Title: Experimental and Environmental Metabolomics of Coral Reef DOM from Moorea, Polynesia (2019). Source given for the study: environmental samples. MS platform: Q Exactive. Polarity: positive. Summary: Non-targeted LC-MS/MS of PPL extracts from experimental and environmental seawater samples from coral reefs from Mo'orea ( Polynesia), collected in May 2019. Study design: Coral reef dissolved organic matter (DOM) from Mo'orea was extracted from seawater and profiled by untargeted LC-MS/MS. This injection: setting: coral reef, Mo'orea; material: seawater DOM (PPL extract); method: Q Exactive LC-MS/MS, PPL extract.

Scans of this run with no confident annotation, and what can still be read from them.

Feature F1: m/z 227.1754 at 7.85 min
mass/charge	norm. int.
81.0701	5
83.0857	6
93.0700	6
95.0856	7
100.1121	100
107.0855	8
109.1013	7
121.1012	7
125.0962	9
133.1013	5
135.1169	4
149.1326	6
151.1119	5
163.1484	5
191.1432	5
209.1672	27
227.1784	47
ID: Tentative composition C12H23N2O2+. This scan alone may not settle the call.
Peaks: 81.0701 = C6H9+; 83.0857 = C6H11+; 93.0700 = C7H9+; 95.0856 = C7H11+; 100.1121 = C6H14N+; 107.0855 = C8H11+; 109.1013 = C8H13+; 121.1012 = C9H13+; 125.0962 = C8H13O+; 133.1013 = C10H13+ loss of C2H10N2O2; 135.1169 = C10H15+ loss of C2H8N2O2; 149.1326 = C11H17+ loss of CH6N2O2; 151.1119 = C10H15O+ loss of C2H8N2O

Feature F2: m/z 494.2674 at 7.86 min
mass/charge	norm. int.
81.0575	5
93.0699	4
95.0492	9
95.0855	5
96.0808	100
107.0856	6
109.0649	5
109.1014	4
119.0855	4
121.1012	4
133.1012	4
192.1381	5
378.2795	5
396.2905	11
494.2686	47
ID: Neutral losses: H3PO4 to 396.2905. Low-mass fragments fit 107.0856 C8H11+, 96.0808 C6H10N+, 95.0492 C6H7O+. Candidate ion formulas, none certain: C26H41NO6P+ 0.24. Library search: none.

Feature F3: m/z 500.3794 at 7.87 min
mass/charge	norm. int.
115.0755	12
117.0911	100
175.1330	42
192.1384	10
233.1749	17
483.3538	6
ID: Likely PPG (8), CC(O)COC(C)COC(C)COC(C)COC(C)COC(C)COC(C)COC(C)CO (C24H50O9, [M+NH4]+).
Peaks: 115.0755 = C6H11O2+; 117.0911 = C6H13O2+; 175.1330 = C9H19O3+; 192.1384 = C12H18NO+; 233.1749 = C12H25O4+; 483.3538 = C24H51O9+ loss of NH3
Ranked candidates for C24H50O9 [M+NH4]+: PPG (8), CC(O)COC(C)COC(C)COC(C)COC(C)COC(C)COC(C)COC(C)CO (75%); OCCCOCCCOCCCOCCCOCCCOCCCOCCCOCCCO (5%); CC(O)COC(C)COC(C)COC(C)COCC(C)OCC(C)OCC(C)OCC(C)O (4%); not listed (16%)

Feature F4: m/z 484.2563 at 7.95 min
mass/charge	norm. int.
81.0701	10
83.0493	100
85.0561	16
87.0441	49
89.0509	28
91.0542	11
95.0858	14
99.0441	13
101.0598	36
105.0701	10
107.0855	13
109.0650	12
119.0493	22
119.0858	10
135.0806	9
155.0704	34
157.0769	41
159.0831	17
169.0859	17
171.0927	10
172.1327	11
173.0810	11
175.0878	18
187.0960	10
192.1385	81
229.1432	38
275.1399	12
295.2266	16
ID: Low-mass fragments fit 173.0810 C8H13O4+, 155.0704 C8H11O3+, 135.0806 C9H11O+, 119.0858 C9H11+, 109.0650 C7H9O+, 107.0855 C8H11+, 105.0701 C8H9+, 101.0598 C5H9O2+, 99.0441 C5H7O2+, 95.0858 C7H11+, 91.0542 C7H7+, 87.0441 C4H7O2+, 83.0493 C5H7O+, 81.0701 C6H9+. Formula: undetermined. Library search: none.

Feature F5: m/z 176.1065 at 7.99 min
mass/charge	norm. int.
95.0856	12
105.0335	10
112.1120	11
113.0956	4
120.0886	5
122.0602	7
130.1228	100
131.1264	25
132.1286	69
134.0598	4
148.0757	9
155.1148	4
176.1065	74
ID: Tentative composition C11H14NO+. This scan alone may not settle the call. Much of the strong signal is not assigned to this ion.

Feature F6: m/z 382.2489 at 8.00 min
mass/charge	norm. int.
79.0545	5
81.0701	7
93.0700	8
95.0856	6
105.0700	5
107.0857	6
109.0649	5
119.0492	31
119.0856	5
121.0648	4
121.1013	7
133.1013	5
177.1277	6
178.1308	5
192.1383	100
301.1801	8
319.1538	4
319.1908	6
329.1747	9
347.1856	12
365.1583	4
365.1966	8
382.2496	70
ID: Low-mass fragments fit 121.1013 C9H13+, 119.0856 C9H11+, 107.0857 C8H11+, 105.0700 C8H9+, 95.0856 C7H11+, 93.0700 C7H9+, 81.0701 C6H9+. Candidate ion formulas, none certain: C23H32N3O2+ 0.41. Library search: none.

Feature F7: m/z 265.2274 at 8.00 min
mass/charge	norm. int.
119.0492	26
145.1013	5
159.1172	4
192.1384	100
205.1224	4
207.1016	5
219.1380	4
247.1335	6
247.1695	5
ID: Tentative composition C16H29N2O+. This spectrum alone may not be enough to confirm it.
Peaks: 119.0492 = C8H7O+; 145.1013 = C11H13+; 192.1384 = C12H18NO+ loss of C4H11N

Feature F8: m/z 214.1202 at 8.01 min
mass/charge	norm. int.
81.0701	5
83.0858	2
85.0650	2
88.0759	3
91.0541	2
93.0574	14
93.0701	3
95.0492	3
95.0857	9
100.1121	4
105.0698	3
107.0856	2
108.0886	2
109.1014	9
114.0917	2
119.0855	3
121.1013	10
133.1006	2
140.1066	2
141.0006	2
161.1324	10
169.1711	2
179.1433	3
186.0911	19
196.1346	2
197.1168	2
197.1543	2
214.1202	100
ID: Ion C12H17NNaO+, likely [M+Na]+ of C12H17NO; structure open.
Peaks: 81.0701 = C6H9+; 83.0858 = C6H11+; 85.0650 = C5H9O+; 88.0759 = C4H10NO+; 91.0541 = C7H7+; 93.0574 = C6H7N+•; 93.0701 = C7H9+; 95.0492 = C6H7O+; 95.0857 = C7H11+; 100.1121 = C6H14N+; 105.0698 = C8H9+; 107.0856 = C8H11+; 109.1014 = C8H13+; 114.0917 = C6H12NO+; 119.0855 = C9H11+ loss of C3H6NNaO; 121.1013 = C9H13+ loss of C3H4NNaO; 133.1006 = C10H13+ loss of C2H4NNaO; 140.1066 = C8H14NO+ loss of C4H3Na; 161.1324 = C12H17+ loss of NNaO; 197.1168 = C12H16NNa+•; 214.1202 = C12H17NNaO+ precursor

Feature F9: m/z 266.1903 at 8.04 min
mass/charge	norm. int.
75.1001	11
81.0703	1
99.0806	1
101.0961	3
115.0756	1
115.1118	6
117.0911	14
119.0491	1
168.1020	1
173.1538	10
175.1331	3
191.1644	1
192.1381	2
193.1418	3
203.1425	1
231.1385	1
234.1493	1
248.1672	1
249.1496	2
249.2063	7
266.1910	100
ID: Low-mass fragments fit 173.1538 C10H21O2+, 117.0911 C6H13O2+, 115.1118 C7H15O+, 101.0961 C6H13O+. Formula: undetermined. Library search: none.

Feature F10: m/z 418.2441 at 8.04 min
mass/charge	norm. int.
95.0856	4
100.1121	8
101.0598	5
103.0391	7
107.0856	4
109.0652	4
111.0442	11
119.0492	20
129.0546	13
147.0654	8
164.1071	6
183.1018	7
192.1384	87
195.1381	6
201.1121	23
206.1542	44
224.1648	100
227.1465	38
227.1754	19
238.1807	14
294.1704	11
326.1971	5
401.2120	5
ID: Tentative composition C20H36NO8+.
Peaks: 95.0856 = C7H11+; 100.1121 = C6H14N+; 101.0598 = C5H9O2+; 103.0391 = C4H7O3+; 107.0856 = C8H11+; 109.0652 = C7H9O+; 111.0442 = C6H7O2+; 119.0492 = C8H7O+; 129.0546 = C6H9O3+; 147.0654 = C6H11O4+; 164.1071 = C10H14NO+; 183.1018 = C10H15O3+; 192.1384 = C12H18NO+; 195.1381 = C12H19O2+; 201.1121 = C10H17O4+; 206.1542 = C13H20NO+; 224.1648 = C13H22NO2+; 238.1807 = C14H24NO2+; 326.1971 = C17H28NO5+ loss of C3H8O3

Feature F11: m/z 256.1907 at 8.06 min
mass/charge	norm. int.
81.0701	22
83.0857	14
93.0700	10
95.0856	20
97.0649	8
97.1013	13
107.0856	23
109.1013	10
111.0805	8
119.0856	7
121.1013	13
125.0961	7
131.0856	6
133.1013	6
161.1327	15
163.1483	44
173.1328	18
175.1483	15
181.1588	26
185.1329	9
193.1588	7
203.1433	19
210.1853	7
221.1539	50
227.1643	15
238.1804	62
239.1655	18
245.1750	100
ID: Ion formula C14H26NO3+; adduct and structure open.
Peaks: 81.0701 = C6H9+; 83.0857 = C6H11+; 93.0700 = C7H9+; 95.0856 = C7H11+; 97.0649 = C6H9O+; 97.1013 = C7H13+; 107.0856 = C8H11+; 109.1013 = C8H13+; 111.0805 = C7H11O+; 119.0856 = C9H11+; 121.1013 = C9H13+; 125.0961 = C8H13O+; 131.0856 = C10H11+; 133.1013 = C10H13+; 161.1327 = C12H17+ loss of C2H9NO3; 163.1483 = C12H19+ loss of C2H7NO3; 173.1328 = C13H17+ loss of CH9NO3; 175.1483 = C13H19+ loss of CH7NO3; 181.1588 = C12H21O+ loss of C2H5NO2; 185.1329 = C14H17+ loss of H9NO3; 193.1588 = C13H21O+ loss of CH5NO2; 203.1433 = C14H19O+ loss of 2 H2O + NH3; 210.1853 = C13H24NO+ loss of CH2O2; 221.1539 = C14H21O2+ loss of H2O + NH3; 227.1643 = C13H23O3+ loss of CH3N; 238.1804 = C14H24NO2+ loss of H2O

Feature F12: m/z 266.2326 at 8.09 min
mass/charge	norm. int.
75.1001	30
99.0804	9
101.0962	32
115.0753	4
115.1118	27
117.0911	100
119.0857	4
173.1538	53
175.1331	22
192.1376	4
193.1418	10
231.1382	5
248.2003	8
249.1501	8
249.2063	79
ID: [M+NH4]+ of C13H28O4; a weak lead is Tri(propylene glycol) butyl ether, CCCCOCC(C)OCC(C)OCC(C)O or something close to it.
Peaks: 99.0804 = C6H11O+; 101.0962 = C6H13O+; 115.0753 = C6H11O2+; 115.1118 = C7H15O+; 117.0911 = C6H13O2+; 119.0857 = C9H11+; 173.1538 = C10H21O2+ loss of C3H11NO2; 249.2063 = C13H29O4+ loss of NH3

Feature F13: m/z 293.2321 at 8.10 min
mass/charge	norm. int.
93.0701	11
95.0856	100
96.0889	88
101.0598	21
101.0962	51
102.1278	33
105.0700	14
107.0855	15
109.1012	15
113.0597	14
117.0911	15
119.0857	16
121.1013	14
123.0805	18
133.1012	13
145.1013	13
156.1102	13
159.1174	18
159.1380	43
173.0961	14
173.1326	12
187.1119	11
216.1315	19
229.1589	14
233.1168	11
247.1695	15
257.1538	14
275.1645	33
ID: Ion C15H33O5+, likely [M+H]+ of C15H32O5; structure open. This scan alone may not settle the call.
Peaks: 93.0701 = C7H9+; 95.0856 = C7H11+; 101.0598 = C5H9O2+; 101.0962 = C6H13O+; 105.0700 = C8H9+; 107.0855 = C8H11+; 109.1012 = C8H13+; 113.0597 = C6H9O2+; 117.0911 = C6H13O2+; 119.0857 = C9H11+; 121.1013 = C9H13+; 123.0805 = C8H11O+; 133.1012 = C10H13+; 145.1013 = C11H13+; 159.1174 = C12H15+; 159.1380 = C9H19O2+

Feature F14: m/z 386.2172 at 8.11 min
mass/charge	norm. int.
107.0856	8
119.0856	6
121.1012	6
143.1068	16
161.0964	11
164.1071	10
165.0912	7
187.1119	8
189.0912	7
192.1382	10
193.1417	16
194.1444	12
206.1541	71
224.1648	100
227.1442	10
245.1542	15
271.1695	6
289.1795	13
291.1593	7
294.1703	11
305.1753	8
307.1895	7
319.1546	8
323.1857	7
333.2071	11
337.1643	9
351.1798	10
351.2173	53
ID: Ion C19H32NO7+, likely [M+H]+ of C19H31NO7; structure open. This scan alone may not settle the call.
Peaks: 107.0856 = C8H11+; 119.0856 = C9H11+; 121.1012 = C9H13+; 143.1068 = C8H15O2+; 161.0964 = C11H13O+; 164.1071 = C10H14NO+; 165.0912 = C10H13O2+; 187.1119 = C13H15O+; 189.0912 = C12H13O2+; 192.1382 = C12H18NO+; 206.1541 = C13H20NO+; 224.1648 = C13H22NO2+; 245.1542 = C16H21O2+; 271.1695 = C18H23O2+; 289.1795 = C18H25O3+ loss of CH7NO4; 291.1593 = C17H23O4+ loss of C2H9NO3; 294.1703 = C16H24NO4+ loss of C3H8O3; 305.1753 = C18H25O4+ loss of CH7NO3; 319.1546 = C18H23O5+ loss of CH9NO2; 323.1857 = C18H27O5+ loss of CH5NO2; 337.1643 = C18H25O6+ loss of CH7NO; 351.1798 = C19H27O6+ loss of H2O + NH3

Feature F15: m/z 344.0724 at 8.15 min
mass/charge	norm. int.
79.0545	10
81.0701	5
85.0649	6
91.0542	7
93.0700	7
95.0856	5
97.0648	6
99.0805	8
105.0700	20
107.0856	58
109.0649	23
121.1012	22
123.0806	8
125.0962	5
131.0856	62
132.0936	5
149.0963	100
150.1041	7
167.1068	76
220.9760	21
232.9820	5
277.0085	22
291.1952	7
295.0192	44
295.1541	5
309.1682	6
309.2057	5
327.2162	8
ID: Low-mass fragments fit 149.0963 C10H13O+, 131.0856 C10H11+, 123.0806 C8H11O+, 121.1012 C9H13+, 109.0649 C7H9O+, 107.0856 C8H11+, 105.0700 C8H9+, 99.0805 C6H11O+, 97.0648 C6H9O+, 93.0700 C7H9+, 91.0542 C7H7+, 85.0649 C5H9O+, 81.0701 C6H9+, 79.0545 C6H7+. Formula: undetermined. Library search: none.

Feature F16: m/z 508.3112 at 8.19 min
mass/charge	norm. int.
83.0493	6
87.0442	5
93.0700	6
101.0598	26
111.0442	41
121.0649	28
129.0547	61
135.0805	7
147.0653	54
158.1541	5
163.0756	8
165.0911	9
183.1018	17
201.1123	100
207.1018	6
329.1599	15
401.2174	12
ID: Likely O=C(CCCCC(=O)OCCCCOC(=O)CCCCC(=O)OCCCCO)OCCCCO (C24H42O10, [M+NH4]+). Likely class: Carboxylic acids and derivatives.
Peaks: 83.0493 = C5H7O+; 87.0442 = C4H7O2+; 93.0700 = C7H9+; 101.0598 = C5H9O2+; 111.0442 = C6H7O2+; 121.0649 = C8H9O+; 129.0547 = C6H9O3+; 135.0805 = C9H11O+; 147.0653 = C6H11O4+; 158.1541 = C9H20NO+; 163.0756 = C10H11O2+; 165.0911 = C10H13O2+; 183.1018 = C10H15O3+; 201.1123 = C10H17O4+; 207.1018 = C12H15O3+
Ranked candidates for C24H42O10 [M+NH4]+: O=C(CCCCC(=O)OCCCCOC(=O)CCCCC(=O)OCCCCO)OCCCCO (76%); not listed (24%)

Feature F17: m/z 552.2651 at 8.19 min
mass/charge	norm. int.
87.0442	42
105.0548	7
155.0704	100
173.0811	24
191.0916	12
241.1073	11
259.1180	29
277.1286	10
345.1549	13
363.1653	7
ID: Likely CC(O)CC(=O)OC(C)CC(=O)OC(C)CC(=O)OC(C)CC(=O)OC(C)CC(=O)OC(C)CC(=O)O (C24H38O13, [M+NH4]+).
Peaks: 87.0442 = C4H7O2+; 105.0548 = C4H9O3+; 155.0704 = C8H11O3+; 173.0811 = C8H13O4+; 191.0916 = C8H15O5+; 241.1073 = C12H17O5+; 259.1180 = C12H19O6+; 277.1286 = C12H21O7+; 345.1549 = C16H25O8+; 363.1653 = C16H27O9+
Ranked candidates for C24H38O13 [M+NH4]+: CC(O)CC(=O)OC(C)CC(=O)OC(C)CC(=O)OC(C)CC(=O)OC(C)CC(=O)OC(C)CC(=O)O (76%); not listed (24%)

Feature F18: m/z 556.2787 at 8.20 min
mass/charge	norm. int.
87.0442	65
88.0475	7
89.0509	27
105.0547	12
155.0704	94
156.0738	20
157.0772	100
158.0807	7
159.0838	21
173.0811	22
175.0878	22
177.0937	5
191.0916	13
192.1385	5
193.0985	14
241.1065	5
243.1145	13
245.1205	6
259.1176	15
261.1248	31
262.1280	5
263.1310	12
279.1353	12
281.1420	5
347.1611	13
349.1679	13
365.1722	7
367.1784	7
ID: Low-mass fragments fit 173.0811 C8H13O4+, 155.0704 C8H11O3+, 105.0547 C4H9O3+, 87.0442 C4H7O2+. Formula: undetermined. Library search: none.

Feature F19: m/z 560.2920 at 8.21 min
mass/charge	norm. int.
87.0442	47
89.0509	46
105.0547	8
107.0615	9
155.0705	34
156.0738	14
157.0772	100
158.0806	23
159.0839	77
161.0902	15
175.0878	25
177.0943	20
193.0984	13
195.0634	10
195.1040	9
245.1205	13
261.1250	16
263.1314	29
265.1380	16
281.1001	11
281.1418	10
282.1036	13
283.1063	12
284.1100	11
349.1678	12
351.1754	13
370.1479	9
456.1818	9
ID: Low-mass fragments fit 155.0705 C8H11O3+, 105.0547 C4H9O3+, 87.0442 C4H7O2+. Formula: undetermined. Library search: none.
